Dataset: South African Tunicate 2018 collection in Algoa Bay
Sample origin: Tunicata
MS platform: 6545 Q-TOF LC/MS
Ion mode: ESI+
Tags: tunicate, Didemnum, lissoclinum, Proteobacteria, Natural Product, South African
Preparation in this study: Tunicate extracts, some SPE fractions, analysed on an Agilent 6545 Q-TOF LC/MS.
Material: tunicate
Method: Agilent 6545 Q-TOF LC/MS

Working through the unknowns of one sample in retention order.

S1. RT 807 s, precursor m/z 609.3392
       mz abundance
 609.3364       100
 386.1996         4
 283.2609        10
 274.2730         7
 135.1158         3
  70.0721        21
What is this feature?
Tentative composition C34H50NaO8+. A better scan would help confirm this.

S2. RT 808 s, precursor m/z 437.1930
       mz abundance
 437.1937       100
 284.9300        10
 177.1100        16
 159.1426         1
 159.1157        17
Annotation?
Tentative composition C24H30NaO6+. A better scan would help confirm this.

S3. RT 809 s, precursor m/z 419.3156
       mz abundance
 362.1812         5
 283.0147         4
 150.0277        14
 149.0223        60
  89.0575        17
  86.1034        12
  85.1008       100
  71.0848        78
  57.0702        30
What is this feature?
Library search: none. No formula scored well. Small ions: 85.1008 C6H13+, 71.0848 C5H11+, 57.0702 C4H9+.

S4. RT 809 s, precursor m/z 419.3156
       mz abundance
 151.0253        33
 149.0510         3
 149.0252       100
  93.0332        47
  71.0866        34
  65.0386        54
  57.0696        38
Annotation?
Composition C26H43O4+; not identified further. A better scan would help confirm this.

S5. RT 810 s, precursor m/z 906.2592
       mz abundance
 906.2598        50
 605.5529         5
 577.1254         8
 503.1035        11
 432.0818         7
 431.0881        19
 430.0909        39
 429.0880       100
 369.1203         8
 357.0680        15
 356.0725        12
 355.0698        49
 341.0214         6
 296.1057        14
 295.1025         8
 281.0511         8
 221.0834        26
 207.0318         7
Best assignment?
Likely siloxane background ion.

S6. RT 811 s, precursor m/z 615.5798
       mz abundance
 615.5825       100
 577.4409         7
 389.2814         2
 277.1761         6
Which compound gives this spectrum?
Composition C38H76N2NaO2+; not identified further. Another ion of the same compound would help confirm this.

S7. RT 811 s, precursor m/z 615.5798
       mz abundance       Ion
 615.5766       100 precursor
 437.1933         3
 297.2577        11 C22H33+
 283.2664        13
 175.1455        15
What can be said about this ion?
Tentatively CCCCCCCCCCCCCCCCCC(=O)NCCNC(=O)CCCCCCCCCCCCCCCCC or a related isomer (C38H76N2O2, [M+Na]+). Likely class: Fatty Acyls. Another ion of the same compound would help confirm this.

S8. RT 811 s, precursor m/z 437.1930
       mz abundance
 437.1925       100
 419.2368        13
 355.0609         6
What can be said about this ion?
Tentative composition C24H30NaO6+. A better scan would help confirm this.

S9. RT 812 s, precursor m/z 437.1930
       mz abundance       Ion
 437.1909        40 precursor
 330.0030        20
 253.9649         3
 180.1874        36
 134.0581        71
 133.0243        38
  57.0697       100   C4H9+
Which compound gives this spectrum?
Tentative composition C24H30NaO6+. A better scan would help confirm this.

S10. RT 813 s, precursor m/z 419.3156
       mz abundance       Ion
 233.0051        24
 149.0236        97 C8H5O3+
 137.0590        58 C8H9O2+
  93.0325        41  C6H5O+
  71.0854       100  C5H11+
  69.0715        22
  65.0390        16   C5H5+
Annotation?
C26H43O4+; most likely C26H42O4 as [M+H]+. No structure assigned. Likely class: Benzene and substituted derivatives.
Ranked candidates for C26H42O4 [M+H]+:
- Octyl decyl phthalate, CCCCCCCCCCOC(=O)c1ccccc1C(=O)OCCCCCCCC: 0.08
- Diisononyl phthalate, CC(C)CCCCCCOC(=O)c1ccccc1C(=O)OCCCCCCC(C)C: 0.06
- CC(C)CCCCCCCCOC(=O)c1ccccc1C(=O)OCCCCC(C)C: 0.05
- Dinonyl phthalate, CCCCCCCCCOC(=O)c1ccccc1C(=O)OCCCCCCCCC: 0.04
- other: 0.77

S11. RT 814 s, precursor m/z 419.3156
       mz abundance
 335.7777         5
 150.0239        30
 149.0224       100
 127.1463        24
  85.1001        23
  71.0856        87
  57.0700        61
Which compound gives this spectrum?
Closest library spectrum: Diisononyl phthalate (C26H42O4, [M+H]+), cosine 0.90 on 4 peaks; too weak to name it. Tentative formulas, best first: C26H43O4+ (score 0.69, explains 61%). If right, neutral C26H42O4, [M+H]+. Assuming C26H43O4+: main product ions: 149.0224 C8H5O3+, 85.1001 C6H13+, 71.0856 C5H11+, 57.0700 C4H9+.

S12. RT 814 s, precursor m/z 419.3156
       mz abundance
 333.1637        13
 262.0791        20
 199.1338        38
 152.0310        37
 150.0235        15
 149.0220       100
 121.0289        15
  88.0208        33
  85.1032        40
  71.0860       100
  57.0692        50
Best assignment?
Composition C26H43O4+; not identified further. A better scan would help confirm this.

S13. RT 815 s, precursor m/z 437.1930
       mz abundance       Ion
 437.1931       100 precursor
 336.2871         1
 325.1714         2
  87.0446        10 C4H7O2+
What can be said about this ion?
Tentative composition C24H30NaO6+.

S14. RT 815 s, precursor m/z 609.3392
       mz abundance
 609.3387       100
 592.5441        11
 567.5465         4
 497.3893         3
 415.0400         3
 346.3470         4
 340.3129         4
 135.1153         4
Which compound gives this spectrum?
Tentative composition C34H50NaO8+. A better scan would help confirm this.

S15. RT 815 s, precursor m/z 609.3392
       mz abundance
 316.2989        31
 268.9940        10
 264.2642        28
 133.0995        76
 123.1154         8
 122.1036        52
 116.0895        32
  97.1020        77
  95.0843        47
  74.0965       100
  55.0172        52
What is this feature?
Tentative composition C34H50NaO8+. A better scan would help confirm this.

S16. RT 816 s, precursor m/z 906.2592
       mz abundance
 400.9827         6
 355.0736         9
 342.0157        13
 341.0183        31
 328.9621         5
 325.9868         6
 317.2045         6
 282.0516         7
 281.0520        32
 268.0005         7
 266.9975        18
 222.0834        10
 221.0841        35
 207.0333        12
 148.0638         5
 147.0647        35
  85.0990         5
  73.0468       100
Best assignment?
Likely siloxane background ion.

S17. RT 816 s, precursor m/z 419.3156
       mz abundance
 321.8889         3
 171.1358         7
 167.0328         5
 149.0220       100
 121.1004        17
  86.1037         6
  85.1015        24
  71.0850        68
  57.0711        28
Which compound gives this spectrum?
Composition C26H43O4+; not identified further. A better scan would help confirm this.

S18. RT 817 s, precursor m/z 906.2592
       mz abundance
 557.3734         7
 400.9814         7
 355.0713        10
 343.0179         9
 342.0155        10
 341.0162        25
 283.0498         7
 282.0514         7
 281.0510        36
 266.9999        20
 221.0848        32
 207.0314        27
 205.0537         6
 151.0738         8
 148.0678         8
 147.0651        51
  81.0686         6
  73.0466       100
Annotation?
Likely siloxane background ion.

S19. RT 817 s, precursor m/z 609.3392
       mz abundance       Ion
 609.3384       100 precursor
 581.2807         4
 373.1948         4
 270.2773         3
 203.0623         4
 177.0917        20 C11H13O2+
  89.0596        11
Annotation?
Tentative composition C34H50NaO8+. A better scan would help confirm this.

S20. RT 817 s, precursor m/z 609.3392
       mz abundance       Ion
 582.4949        27
 135.1163        33 C10H15+
 119.0855        36  C9H11+
  69.0703       100   C5H9+
  57.0714        85
Best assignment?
Tentatively Cc1cc(CCC(=O)OCCOCCOCCOC(=O)CCc2cc(C)c(O)c(C(C)(C)C)c2)cc(C(C)(C)C)c1O (C34H50O8, [M+Na]+). Likely class: Benzene and substituted derivatives. Another ion of the same compound would help confirm this.

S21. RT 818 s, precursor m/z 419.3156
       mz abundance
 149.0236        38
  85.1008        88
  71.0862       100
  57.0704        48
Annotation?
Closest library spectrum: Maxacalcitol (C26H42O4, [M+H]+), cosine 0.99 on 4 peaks; too weak to name it. Tentative formulas, best first: C26H43O4+ (score 0.88, explains 97%). If right, neutral C26H42O4, [M+H]+. Assuming C26H43O4+: main product ions: 149.0236 C8H5O3+, 85.1008 C6H13+, 71.0862 C5H11+, 57.0704 C4H9+.

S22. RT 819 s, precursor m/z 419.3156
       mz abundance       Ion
 207.0979        33
 149.0233        80 C8H5O3+
 123.0420        49
  87.0775        15
  81.0683        31
  71.0854        86  C5H11+
  57.0702       100   C4H9+
Best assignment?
Tentatively Diisononyl phthalate, CC(C)CCCCCCOC(=O)c1ccccc1C(=O)OCCCCCCC(C)C or a related isomer (C26H42O4, [M+H]+). Likely class: Benzene and substituted derivatives.
Ranked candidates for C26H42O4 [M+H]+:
- Diisononyl phthalate, CC(C)CCCCCCOC(=O)c1ccccc1C(=O)OCCCCCCC(C)C: 0.56
- Bis(3,5,5-trimethylhexyl) phthalate, CC(CCOC(=O)c1ccccc1C(=O)OCCC(C)CC(C)(C)C)CC(C)(C)C: 0.07
- CC(C)CCCCCCCOC(=O)c1ccccc1C(=O)OCCCCCC(C)C: 0.05
- bis(2,6-dimethylheptyl) benzene-1,2-dicarboxylate, CC(C)CCCC(C)COC(=O)c1ccccc1C(=O)OCC(C)CCCC(C)C: 0.03
- other: 0.29

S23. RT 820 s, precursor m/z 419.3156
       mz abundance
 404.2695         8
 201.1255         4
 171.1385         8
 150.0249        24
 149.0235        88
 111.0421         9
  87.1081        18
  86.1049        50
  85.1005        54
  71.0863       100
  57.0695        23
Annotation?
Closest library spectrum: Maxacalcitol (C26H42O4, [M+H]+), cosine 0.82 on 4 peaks; too weak to name it. Tentative formulas, best first: C26H43O4+ (score 0.79, explains 59%). If right, neutral C26H42O4, [M+H]+. Assuming C26H43O4+: peaks explained: 171.1385 C10H19O2+, 149.0235 C8H5O3+, 85.1005 C6H13+, 71.0863 C5H11+, 57.0695 C4H9+.

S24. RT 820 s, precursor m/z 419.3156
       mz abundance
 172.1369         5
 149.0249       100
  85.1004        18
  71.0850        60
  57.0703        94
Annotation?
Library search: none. No formula scored well. Small ions: 85.1004 C6H13+, 71.0850 C5H11+, 57.0703 C4H9+.

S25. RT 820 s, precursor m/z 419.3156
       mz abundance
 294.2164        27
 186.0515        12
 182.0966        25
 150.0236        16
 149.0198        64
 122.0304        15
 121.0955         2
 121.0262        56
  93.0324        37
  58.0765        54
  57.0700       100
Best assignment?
Composition C26H43O4+; not identified further. A better scan would help confirm this.
